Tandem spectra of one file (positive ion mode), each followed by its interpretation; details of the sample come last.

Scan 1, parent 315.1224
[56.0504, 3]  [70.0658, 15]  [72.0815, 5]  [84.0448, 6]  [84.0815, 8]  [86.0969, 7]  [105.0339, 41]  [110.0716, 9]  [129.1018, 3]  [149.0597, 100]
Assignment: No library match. No formula scored well. By mass alone: 86.0969 C5H12N+, 84.0815 C5H10N+, 84.0448 C4H6NO+, 70.0658 C4H8N+. It comes off at 1.3 min.

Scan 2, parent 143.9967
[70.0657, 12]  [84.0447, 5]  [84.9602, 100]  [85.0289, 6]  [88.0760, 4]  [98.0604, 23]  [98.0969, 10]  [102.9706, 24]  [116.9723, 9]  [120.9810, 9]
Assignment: Likely calcium adduct ion: CaC4H5N2Na+. This scan alone may not settle the call. Estimated probability 0.78. It comes off at 1.4 min.

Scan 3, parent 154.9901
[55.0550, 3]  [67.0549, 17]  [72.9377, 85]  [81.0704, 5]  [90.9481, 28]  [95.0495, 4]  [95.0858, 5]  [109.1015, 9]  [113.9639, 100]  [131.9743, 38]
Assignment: Likely inorganic or metal-containing ion. Estimated probability 0.80. It comes off at 1.4 min.

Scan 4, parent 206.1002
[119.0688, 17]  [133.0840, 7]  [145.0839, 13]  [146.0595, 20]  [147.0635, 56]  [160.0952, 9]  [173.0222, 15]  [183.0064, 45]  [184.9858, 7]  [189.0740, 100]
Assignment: The ion is C11H13N2O2+. The selected precursor is its M+1 isotope peak. It comes off at 1.6 min.

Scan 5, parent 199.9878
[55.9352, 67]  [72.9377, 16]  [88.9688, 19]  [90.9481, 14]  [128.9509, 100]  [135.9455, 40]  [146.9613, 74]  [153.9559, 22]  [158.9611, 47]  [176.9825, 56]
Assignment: Likely inorganic or metal-containing ion. Estimated probability 0.80. It comes off at 1.1 min.

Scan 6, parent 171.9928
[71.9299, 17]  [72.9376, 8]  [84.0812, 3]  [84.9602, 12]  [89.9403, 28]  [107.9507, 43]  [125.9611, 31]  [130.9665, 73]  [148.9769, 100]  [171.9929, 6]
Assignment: Likely inorganic or metal-containing ion. Estimated probability 0.80. It comes off at 1.2 min.

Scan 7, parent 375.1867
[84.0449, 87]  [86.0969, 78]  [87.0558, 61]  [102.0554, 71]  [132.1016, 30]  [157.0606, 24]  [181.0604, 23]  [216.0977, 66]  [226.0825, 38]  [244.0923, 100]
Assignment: [M+H]+ of C15H26N4O7; a weak lead is Asn-Glu-Ile, CCC(C)C(NC(=O)C(CCC(=O)O)NC(=O)C(N)CC(N)=O)C(=O)O or something close to it. Estimated probability 0.52. It comes off at 1.3 min.
Structure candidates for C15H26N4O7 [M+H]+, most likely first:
Asn-Glu-Ile, CCC(C)C(NC(=O)C(CCC(=O)O)NC(=O)C(N)CC(N)=O)C(=O)O: 0.34
Asn-Glu-Leu, CC(C)CC(NC(=O)C(CCC(=O)O)NC(=O)C(N)CC(N)=O)C(=O)O: 0.03
other: 0.63
Peaks:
84.0449 = C4H6NO+
86.0969 = C5H12N+
87.0558 = C3H7N2O+
102.0554 = C4H8NO2+
132.1016 = C6H14NO2+
157.0606 = C6H9N2O3+
181.0604 = C8H9N2O3+
216.0977 = C8H14N3O4+
226.0825 = C9H12N3O4+
244.0923 = C9H14N3O5+

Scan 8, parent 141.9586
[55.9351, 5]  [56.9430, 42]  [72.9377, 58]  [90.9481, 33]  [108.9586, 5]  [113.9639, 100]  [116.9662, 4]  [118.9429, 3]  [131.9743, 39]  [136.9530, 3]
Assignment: Likely inorganic or metal-containing ion. Estimated probability 0.80. It comes off at 1.1 min.

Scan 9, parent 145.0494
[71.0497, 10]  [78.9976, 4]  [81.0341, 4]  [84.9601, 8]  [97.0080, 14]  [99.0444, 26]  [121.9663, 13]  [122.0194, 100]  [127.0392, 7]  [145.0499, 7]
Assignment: The ion is C6H9O4+. Much of the strong signal is not assigned to this ion. It comes off at 1.6 min.

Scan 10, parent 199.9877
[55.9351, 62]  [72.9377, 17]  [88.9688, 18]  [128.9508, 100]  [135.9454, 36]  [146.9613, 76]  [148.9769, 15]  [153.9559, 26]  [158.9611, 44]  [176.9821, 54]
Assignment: Likely inorganic or metal-containing ion. Estimated probability 0.80. It comes off at 1.5 min.

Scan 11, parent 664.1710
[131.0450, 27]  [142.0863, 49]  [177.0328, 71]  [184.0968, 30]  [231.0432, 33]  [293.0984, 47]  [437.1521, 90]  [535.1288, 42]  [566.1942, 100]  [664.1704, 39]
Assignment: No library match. No formula scored well. It comes off at 1.3 min.

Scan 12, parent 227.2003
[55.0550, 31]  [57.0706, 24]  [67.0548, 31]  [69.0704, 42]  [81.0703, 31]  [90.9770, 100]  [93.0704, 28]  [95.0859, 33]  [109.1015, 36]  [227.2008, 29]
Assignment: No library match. No formula scored well. By mass alone: 109.1015 C8H13+, 95.0859 C7H11+, 81.0703 C6H9+, 69.0704 C5H9+, 67.0548 C5H7+, 57.0706 C4H9+, 55.0550 C4H7+. It comes off at 1.4 min.

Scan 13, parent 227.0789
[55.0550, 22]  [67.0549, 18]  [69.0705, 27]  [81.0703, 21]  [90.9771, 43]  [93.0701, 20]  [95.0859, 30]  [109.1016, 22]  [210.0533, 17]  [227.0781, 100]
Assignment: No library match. No formula scored well. Precursor loses NH3 to 210.0533. By mass alone: 95.0859 C7H11+, 93.0701 C7H9+, 81.0703 C6H9+, 69.0705 C5H9+, 67.0549 C5H7+, 55.0550 C4H7+. It comes off at 1.2 min.

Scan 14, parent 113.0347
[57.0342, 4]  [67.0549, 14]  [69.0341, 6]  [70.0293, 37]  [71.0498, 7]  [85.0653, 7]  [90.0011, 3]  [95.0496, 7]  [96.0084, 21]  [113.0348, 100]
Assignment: Likely Uracil, O=c1cc[nH]c(=O)[nH]1 (C4H4N2O2, [M+H]+). Estimated probability 0.75. It comes off at 1.5 min.
Structure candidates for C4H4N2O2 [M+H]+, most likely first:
Uracil, O=c1cc[nH]c(=O)[nH]1: 0.75
other: 0.25
Peaks:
57.0342 = C3H5O+ (loss of CN2O)
70.0293 = C3H4NO+ (loss of HNCO)
96.0084 = C4H2NO2+ (loss of NH3)
113.0348 = C4H5N2O2+ (precursor)

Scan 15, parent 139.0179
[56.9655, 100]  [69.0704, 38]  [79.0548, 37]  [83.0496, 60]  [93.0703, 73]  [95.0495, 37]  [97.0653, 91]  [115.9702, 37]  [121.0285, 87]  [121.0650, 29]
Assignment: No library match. No formula scored well. It comes off at 1.2 min.

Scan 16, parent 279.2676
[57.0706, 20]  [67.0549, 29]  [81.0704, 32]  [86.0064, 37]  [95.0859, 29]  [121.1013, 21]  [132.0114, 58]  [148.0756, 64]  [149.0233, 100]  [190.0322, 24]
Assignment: Ion formula probably C19H35O+. Much of the strong signal is not assigned to this ion. It comes off at 1.4 min.

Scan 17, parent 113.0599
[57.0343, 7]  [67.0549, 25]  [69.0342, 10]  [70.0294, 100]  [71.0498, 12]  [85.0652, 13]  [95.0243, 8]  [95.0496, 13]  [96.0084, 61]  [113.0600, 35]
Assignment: C6H9O2+; most likely C6H8O2 as [M+H]+. No structure assigned. It comes off at 1.1 min.

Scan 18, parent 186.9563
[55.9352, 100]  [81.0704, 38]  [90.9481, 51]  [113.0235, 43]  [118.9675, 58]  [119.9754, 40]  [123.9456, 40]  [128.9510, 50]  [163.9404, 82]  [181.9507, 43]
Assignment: Likely inorganic or metal-containing ion. Estimated probability 0.80. It comes off at 1.1 min.

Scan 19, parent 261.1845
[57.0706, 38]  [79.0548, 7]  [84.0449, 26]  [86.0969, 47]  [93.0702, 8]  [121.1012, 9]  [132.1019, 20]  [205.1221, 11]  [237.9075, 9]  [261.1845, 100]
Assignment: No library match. No formula scored well. Precursor loses C4H8 to 205.1221. By mass alone: 121.1012 C9H13+, 93.0702 C7H9+, 86.0969 C5H12N+, 79.0548 C6H7+, 57.0706 C4H9+. Possible markers: 86.0969 (leucine or isoleucine immonium). It comes off at 1.4 min.

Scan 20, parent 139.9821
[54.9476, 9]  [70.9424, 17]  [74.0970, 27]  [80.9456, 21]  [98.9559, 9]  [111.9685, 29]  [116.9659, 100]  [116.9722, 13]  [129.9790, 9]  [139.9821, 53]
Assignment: Likely inorganic or metal-containing ion. Estimated probability 0.80. It comes off at 1.5 min.

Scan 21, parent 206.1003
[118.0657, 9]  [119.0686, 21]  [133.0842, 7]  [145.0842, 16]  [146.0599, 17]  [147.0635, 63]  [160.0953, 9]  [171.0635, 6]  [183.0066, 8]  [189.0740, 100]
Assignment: The ion is C11H13N2O2+. The selected precursor is its M+1 isotope peak. It comes off at 1.2 min.

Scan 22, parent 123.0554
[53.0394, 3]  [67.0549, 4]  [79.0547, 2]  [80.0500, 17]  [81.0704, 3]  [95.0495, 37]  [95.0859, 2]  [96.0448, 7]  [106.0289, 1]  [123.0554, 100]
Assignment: The ion is C6H7N2O+. It comes off at 1.4 min.

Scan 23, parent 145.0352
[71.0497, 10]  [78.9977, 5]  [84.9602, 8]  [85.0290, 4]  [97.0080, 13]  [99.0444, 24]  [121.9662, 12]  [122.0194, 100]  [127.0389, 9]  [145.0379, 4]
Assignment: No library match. No formula scored well. It comes off at 1.5 min.

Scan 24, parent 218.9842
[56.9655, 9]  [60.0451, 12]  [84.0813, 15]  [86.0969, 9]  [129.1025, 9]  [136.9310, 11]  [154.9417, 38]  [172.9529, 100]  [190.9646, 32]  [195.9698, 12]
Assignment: Likely inorganic or metal-containing ion. This scan alone may not settle the call. Estimated probability 0.78. It comes off at 1.1 min.

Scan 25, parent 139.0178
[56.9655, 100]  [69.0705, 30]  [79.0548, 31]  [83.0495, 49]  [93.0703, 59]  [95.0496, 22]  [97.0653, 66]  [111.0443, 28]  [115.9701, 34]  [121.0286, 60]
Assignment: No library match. No formula scored well. It comes off at 1.5 min.

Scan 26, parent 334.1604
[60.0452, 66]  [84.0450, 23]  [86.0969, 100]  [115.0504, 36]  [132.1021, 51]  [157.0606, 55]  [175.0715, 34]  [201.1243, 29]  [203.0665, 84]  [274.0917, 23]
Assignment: [M+H]+ of C13H23N3O7; a weak lead is Ser-Asp-Ile, CCC(C)C(NC(=O)C(CC(=O)O)NC(=O)C(N)CO)C(=O)O or something close to it. Estimated probability 0.51. It comes off at 1.1 min.
Structure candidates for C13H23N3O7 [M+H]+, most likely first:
Ser-Asp-Ile, CCC(C)C(NC(=O)C(CC(=O)O)NC(=O)C(N)CO)C(=O)O: 0.28
Ser-Asp-Leu, CC(C)CC(NC(=O)C(CC(=O)O)NC(=O)C(N)CO)C(=O)O: 0.07
other: 0.65
Peaks:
60.0452 = C2H6NO+
84.0450 = C4H6NO+
86.0969 = C5H12N+
115.0504 = C4H7N2O2+
132.1021 = C6H14NO2+
157.0606 = C6H9N2O3+
175.0715 = C6H11N2O4+
201.1243 = C9H17N2O3+
203.0665 = C7H11N2O5+
274.0917 = C11H16NO7+ (loss of C2H8N2)

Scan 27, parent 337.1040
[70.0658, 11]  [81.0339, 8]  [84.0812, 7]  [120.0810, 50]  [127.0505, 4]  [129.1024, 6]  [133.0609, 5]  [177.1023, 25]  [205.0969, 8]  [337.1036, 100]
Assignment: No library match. Ranked ion formulas (unconfirmed): C16H13N6O3+ 0.14. By mass alone: 127.0505 C5H7N2O2+, 120.0810 C8H10N+, 84.0812 C5H10N+, 81.0339 C5H5O+, 70.0658 C4H8N+. Possible markers: 120.0810 (phenylalanine immonium), 70.0658 (proline immonium). It comes off at 1.2 min.

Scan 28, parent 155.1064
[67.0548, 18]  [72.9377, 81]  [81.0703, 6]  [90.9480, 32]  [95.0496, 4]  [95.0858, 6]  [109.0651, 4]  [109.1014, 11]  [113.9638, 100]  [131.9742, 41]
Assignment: C9H15O2+; most likely C9H14O2 as [M+H]+. No structure assigned. Much of the strong signal is not assigned to this ion. It comes off at 1.6 min.

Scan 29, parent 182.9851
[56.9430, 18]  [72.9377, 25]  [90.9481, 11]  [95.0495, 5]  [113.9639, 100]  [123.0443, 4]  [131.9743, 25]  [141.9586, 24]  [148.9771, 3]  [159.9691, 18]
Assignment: Likely inorganic or metal-containing ion. Estimated probability 0.80. It comes off at 1.2 min.

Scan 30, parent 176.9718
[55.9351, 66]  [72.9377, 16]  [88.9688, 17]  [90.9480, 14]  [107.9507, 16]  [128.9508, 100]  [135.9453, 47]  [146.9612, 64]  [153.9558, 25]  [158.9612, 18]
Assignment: Likely inorganic or metal-containing ion. Estimated probability 0.80. It comes off at 1.3 min.

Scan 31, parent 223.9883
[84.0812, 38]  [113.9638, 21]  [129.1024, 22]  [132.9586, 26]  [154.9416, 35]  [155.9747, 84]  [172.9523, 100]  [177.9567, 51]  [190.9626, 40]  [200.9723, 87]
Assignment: Likely inorganic or metal-containing ion. Estimated probability 0.80. It comes off at 1.1 min.

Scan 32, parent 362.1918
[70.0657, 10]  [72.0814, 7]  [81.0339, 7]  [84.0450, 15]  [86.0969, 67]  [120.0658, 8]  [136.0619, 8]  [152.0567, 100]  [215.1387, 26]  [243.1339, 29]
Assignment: [M+H]+ of C15H27N3O7; a weak lead is Ile-Glu-Thr, CCC(C)C(N)C(=O)NC(CCC(=O)O)C(=O)NC(C(=O)O)C(C)O or something close to it. Likely class: Polypeptides. Estimated probability 0.52. It comes off at 1.1 min.
Structure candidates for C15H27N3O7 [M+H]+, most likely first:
Ile-Glu-Thr, CCC(C)C(N)C(=O)NC(CCC(=O)O)C(=O)NC(C(=O)O)C(C)O: 0.42
Leu-Glu-Thr, CC(C)CC(N)C(=O)NC(CCC(=O)O)C(=O)NC(C(=O)O)C(C)O: 0.07
other: 0.51
Peaks:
70.0657 = C4H8N+
72.0814 = C4H10N+
81.0339 = C5H5O+
84.0450 = C4H6NO+
86.0969 = C5H12N+
120.0658 = C4H10NO3+
152.0567 = C4H10NO5+
215.1387 = C10H19N2O3+
243.1339 = C11H19N2O4+

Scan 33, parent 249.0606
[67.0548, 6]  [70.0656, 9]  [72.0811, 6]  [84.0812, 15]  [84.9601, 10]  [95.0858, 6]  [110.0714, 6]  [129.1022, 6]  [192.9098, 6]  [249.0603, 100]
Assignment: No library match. No formula scored well. By mass alone: 110.0714 C5H8N3+, 70.0656 C4H8N+. Possible markers: 110.0714 (histidine immonium), 70.0656 (proline immonium). It comes off at 1.2 min.

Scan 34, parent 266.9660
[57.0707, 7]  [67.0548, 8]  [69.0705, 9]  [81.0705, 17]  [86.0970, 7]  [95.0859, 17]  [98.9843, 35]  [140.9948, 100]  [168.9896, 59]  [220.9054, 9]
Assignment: [M+H]+ of C3H8O10P2; a weak lead is 2,3-Bisphosphoglyceric acid, O=C(O)C(COP(=O)(O)O)OP(=O)(O)O or something close to it. This ion alone may not settle the call. Estimated probability 0.56. It comes off at 1.5 min.
Peaks:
98.9843 = H4O4P+
140.9948 = C2H6O5P+
168.9896 = C3H6O6P+ (loss of H3PO4)

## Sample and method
Acquired on: Q Exactive Plus
Method: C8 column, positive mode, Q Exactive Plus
Run type: pooled QC
Data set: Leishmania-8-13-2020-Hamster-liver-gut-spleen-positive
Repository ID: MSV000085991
